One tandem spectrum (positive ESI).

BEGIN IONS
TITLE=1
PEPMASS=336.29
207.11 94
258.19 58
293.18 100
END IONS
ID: Ion formula probably C21H38NO2+. Elutes at 5.3 min.

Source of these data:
MS platform: maXis
Preparation in this study: Skin swabs extracted in 50% ethanol, analysed by LC-MS/MS on a Bruker maXis qTOF.
Material: beauty product
Run type: standard
Project: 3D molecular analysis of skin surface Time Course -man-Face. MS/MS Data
